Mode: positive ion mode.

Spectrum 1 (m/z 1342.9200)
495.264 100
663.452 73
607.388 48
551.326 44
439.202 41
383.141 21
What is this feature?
Composition C84H130NO8P2+; not identified further. This ion alone may not settle the call. Much of the strong signal is not assigned to this ion. Retention 10.8 min.

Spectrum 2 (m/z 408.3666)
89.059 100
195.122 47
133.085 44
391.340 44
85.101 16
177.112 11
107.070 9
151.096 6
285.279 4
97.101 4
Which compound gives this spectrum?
Tentatively 2-[2-[2-(2-tetradecoxyethoxy)ethoxy]ethoxy]ethanol, CCCCCCCCCCCCCCOCCOCCOCCOCCO or a related isomer (C22H46O5, [M+NH4]+). Likely class: Organooxygen compounds. (p = 0.69). Retention 11.3 min.
Ranked candidates for C22H46O5 [M+NH4]+: 69% 2-[2-[2-(2-tetradecoxyethoxy)ethoxy]ethoxy]ethanol, CCCCCCCCCCCCCCOCCOCCOCCOCCO; 31% not listed

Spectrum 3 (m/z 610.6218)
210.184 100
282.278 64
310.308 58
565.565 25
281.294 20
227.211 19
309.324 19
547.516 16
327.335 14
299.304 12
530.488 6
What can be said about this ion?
Ion formula probably C38H80N3O2+. (p = 0.58). Retention 11.2 min.
Ranked candidates for C38H76N2O2 [M+NH4]+: 47% CCCCCCCCCCCCCCCCCC(=O)NCCNC(=O)CCCCCCCCCCCCCCCCC; 53% not listed

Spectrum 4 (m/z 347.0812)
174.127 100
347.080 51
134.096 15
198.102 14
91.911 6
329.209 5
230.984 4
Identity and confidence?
Formula candidates: C17H17Cl2N4+ 0.37. By mass alone: 134.096 C9H12N+. Retention 10.8 min.

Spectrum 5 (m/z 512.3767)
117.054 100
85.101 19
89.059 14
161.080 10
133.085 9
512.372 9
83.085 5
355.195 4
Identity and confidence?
[M+NH4]+ of C25H50O9; probably CCCCCCCCCCOCCOCCOCCOCCOCCOCCOCC(=O)OC or a near isomer. (p = 0.74). Retention 10.5 min.
Ranked candidates for C25H50O9 [M+NH4]+: 74% CCCCCCCCCCOCCOCCOCCOCCOCCOCCOCC(=O)OC; 26% not listed

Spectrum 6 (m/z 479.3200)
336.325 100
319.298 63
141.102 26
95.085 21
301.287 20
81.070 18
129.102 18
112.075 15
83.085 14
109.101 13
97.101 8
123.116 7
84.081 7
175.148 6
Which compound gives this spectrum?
Formula candidates: C25H43N4O5+ 0.13. By mass alone: 141.102 C7H13N2O+, 129.102 C6H13N2O+, 112.075 C6H10NO+, 109.101 C8H13+, 97.101 C7H13+, 95.085 C7H11+, 83.085 C6H11+, 81.070 C6H9+. Retention 11.2 min.

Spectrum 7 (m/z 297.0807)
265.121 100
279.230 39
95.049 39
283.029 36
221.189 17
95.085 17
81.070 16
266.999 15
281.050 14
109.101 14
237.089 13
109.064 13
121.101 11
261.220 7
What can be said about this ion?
By mass alone: 121.101 C9H13+, 109.101 C8H13+, 109.064 C7H9O+, 95.085 C7H11+, 95.049 C6H7O+, 81.070 C6H9+. Retention 10.5 min.

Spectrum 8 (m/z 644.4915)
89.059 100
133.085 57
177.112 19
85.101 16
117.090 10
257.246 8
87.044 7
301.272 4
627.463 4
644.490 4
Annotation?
Tentatively CCCCCCCCCCCCOCCOCCOCCOCCOCCOCCOCCOCCOCCOCCO or a related isomer (C32H66O11, [M+NH4]+). (p = 0.67). Retention 10.8 min.
Ranked candidates for C32H66O11 [M+NH4]+: 67% CCCCCCCCCCCCOCCOCCOCCOCCOCCOCCOCCOCCOCCOCCO; 3% CC(C)CC(C)CC(CC(C)C)OCCOCCOCCOCCOCCOCCOCCOCCOCCOCCO; 30% not listed

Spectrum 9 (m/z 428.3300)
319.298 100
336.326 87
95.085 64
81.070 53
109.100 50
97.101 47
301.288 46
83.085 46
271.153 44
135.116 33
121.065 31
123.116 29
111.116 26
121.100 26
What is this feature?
By mass alone: 135.116 C10H15+, 123.116 C9H15+, 121.065 C8H9O+, 109.100 C8H13+, 97.101 C7H13+, 95.085 C7H11+, 83.085 C6H11+, 81.070 C6H9+. Retention 10.9 min.

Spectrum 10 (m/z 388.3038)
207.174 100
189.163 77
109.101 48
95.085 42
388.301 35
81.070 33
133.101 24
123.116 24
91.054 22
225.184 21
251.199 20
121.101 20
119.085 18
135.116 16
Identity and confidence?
Ion formula probably C21H42NO5+. (p = 0.60). Retention 10.8 min.

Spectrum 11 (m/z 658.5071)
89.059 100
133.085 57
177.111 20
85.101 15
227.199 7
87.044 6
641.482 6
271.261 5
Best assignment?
Tentatively C13-Alcohol-10-ethoxylate, CCCCCCCCCCCCCOCCOCCOCCOCCOCCOCCOCCOCCOCCOCCO or a related isomer (C33H68O11, [M+NH4]+). (p = 0.52). Retention 11.0 min.
Ranked candidates for C33H68O11 [M+NH4]+: 41% C13-Alcohol-10-ethoxylate, CCCCCCCCCCCCCOCCOCCOCCOCCOCCOCCOCCOCCOCCOCCO; 5% CC(C)CCCCCCCCCCOCCOCCOCCOCCOCCOCCOCCOCCOCCOCCO; 54% not listed

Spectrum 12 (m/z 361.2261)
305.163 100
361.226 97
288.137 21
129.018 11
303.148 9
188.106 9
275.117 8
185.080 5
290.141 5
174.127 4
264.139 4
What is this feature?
Ion formula probably C24H29N2O+. This ion alone may not settle the call. (p = 0.59). Retention 10.6 min.

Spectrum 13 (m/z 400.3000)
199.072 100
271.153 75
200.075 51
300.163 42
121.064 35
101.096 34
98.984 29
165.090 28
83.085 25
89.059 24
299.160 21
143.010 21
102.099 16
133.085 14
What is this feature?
By mass alone: 133.085 C6H13O3+, 121.064 C8H9O+, 101.096 C6H13O+, 89.059 C4H9O2+, 83.085 C6H11+. Retention 10.4 min.

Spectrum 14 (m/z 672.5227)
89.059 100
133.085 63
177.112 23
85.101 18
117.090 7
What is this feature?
Tentatively CCCCCCCCCCCCCCOCCOCCOCCOCCOCCOCCOCCOCCOCCOCCO or a related isomer (C34H70O11, [M+NH4]+). (p = 0.57). Retention 11.3 min.
Ranked candidates for C34H70O11 [M+NH4]+: 57% CCCCCCCCCCCCCCOCCOCCOCCOCCOCCOCCOCCOCCOCCOCCO; 43% not listed

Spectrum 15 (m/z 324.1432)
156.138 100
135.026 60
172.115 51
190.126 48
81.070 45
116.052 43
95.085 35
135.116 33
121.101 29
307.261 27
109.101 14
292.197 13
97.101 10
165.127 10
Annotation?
Formula candidates: C17H26NOS2+ 0.76. If right, neutral C17H25NOS2, [M+H]+. By mass alone: 165.127 C11H17O+, 156.138 C9H18NO+, 135.116 C10H15+, 121.101 C9H13+, 109.101 C8H13+, 97.101 C7H13+, 95.085 C7H11+, 81.070 C6H9+. Retention 10.8 min.

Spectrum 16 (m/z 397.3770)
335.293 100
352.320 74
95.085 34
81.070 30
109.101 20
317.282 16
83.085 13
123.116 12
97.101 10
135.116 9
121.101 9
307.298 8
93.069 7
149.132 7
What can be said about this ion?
Formula candidates: C24H49N2O2+ 0.12. Mass differences fit C2H7N to 352.320. By mass alone: 135.116 C10H15+, 123.116 C9H15+, 121.101 C9H13+, 109.101 C8H13+, 97.101 C7H13+, 95.085 C7H11+, 83.085 C6H11+, 81.070 C6H9+. Retention 11.0 min.

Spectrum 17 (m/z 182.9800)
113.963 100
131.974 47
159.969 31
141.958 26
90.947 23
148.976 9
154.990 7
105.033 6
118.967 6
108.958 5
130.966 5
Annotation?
Reads as inorganic or metal-containing ion. (p = 0.80). Retention 10.6 min.

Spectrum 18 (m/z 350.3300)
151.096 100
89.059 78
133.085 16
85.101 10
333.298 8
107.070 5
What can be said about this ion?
By mass alone: 133.085 C6H13O3+, 89.059 C4H9O2+, 85.101 C6H13+. Retention 11.1 min.

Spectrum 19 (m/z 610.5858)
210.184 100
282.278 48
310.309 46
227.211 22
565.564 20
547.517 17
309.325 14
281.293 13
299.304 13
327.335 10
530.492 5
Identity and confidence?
Formula candidates: C37H76N3O3+ 0.52. If right, neutral C37H75N3O3, [M+H]+. Mass differences fit CH3NO to 565.564. Retention 11.3 min.

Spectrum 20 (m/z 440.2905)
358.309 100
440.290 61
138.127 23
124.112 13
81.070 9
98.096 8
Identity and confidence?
Formula candidates: C24H43NO4P+ 0.82. If right, neutral C24H42NO4P, [M+H]+. By mass alone: 138.127 C9H16N+, 124.112 C8H14N+, 98.096 C6H12N+, 81.070 C6H9+. Retention 11.4 min.

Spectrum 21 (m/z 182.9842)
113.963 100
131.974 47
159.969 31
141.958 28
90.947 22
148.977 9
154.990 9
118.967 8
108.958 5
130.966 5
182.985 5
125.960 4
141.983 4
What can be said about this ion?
Reads as inorganic or metal-containing ion. (p = 0.80). Retention 10.8 min.

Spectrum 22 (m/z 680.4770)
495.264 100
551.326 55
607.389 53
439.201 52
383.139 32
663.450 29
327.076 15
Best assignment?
[M+NH4]+ of C42H63O4P, probably Tris(2,4-di-tert-butylphenyl)phosphate, CC(C)(C)c1ccc(OP(=O)(Oc2ccc(C(C)(C)C)cc2C(C)(C)C)Oc2ccc(C(C)(C)C)cc2C(C)(C)C)c(C(C)(C)C)c1. (p = 0.74). Retention 10.4 min.
Ranked candidates for C42H63O4P [M+NH4]+: 74% Tris(2,4-di-tert-butylphenyl)phosphate, CC(C)(C)c1ccc(OP(=O)(Oc2ccc(C(C)(C)C)cc2C(C)(C)C)Oc2ccc(C(C)(C)C)cc2C(C)(C)C)c(C(C)(C)C)c1; 26% not listed

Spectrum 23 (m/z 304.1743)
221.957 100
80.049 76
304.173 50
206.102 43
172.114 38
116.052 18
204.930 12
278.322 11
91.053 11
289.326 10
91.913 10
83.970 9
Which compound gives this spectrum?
By mass alone: 91.053 C7H7+, 80.049 C5H6N+. Retention 10.9 min.

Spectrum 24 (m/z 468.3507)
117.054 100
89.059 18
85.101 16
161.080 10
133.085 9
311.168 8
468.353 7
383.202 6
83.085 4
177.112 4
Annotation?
[M+NH4]+ of C23H46O8; probably CCCCCCCCCCOCCOCCOCCOCCOCCOCC(=O)OC or a near isomer. Likely class: Carboxylic acids and derivatives. (p = 0.72). Retention 10.6 min.
Ranked candidates for C23H46O8 [M+NH4]+: 72% CCCCCCCCCCOCCOCCOCCOCCOCCOCC(=O)OC; 28% not listed

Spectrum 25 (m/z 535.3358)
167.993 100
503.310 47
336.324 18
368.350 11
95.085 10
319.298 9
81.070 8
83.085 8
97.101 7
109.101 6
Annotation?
Mass differences fit CH4O to 503.310. By mass alone: 109.101 C8H13+, 97.101 C7H13+, 95.085 C7H11+, 83.085 C6H11+, 81.070 C6H9+. Retention 10.9 min.

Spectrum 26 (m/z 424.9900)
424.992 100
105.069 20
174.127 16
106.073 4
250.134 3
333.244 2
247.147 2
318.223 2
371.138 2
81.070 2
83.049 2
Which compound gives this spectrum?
By mass alone: 174.127 C12H16N+, 105.069 C8H9+, 83.049 C5H7O+, 81.070 C6H9+. Retention 11.0 min.

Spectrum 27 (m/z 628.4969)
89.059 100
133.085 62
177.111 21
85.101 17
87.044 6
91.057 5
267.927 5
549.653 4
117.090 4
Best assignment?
Tentatively CCCCCCCCCCCCCCOCCOCCOCCOCCOCCOCCOCCOCCOCCO or a related isomer (C32H66O10, [M+NH4]+). (p = 0.68). Retention 11.3 min.
Ranked candidates for C32H66O10 [M+NH4]+: 68% CCCCCCCCCCCCCCOCCOCCOCCOCCOCCOCCOCCOCCOCCO; 32% not listed

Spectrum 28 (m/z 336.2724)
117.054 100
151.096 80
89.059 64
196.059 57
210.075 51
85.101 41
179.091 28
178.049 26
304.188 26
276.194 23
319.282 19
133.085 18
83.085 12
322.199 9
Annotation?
Ion formula probably C17H38NO5+. (p = 0.60). Retention 10.7 min.

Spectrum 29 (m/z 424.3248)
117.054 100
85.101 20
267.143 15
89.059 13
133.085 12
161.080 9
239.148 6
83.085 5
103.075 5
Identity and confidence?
[M+NH4]+ of C21H42O7; probably CCCCCCCCCCOCCOCCOCCOCCOCC(=O)OC or a near isomer. Likely class: Carboxylic acids and derivatives. (p = 0.73). Retention 10.6 min.
Ranked candidates for C21H42O7 [M+NH4]+: 73% CCCCCCCCCCOCCOCCOCCOCCOCC(=O)OC; 27% not listed

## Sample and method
Source given for the study: environmental samples
MS platform: Q Exactive
Material: soil dissolved organic matter
Method: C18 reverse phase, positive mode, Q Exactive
Extract: solid phase extraction (PPL), methanol
Title: Soil DOM
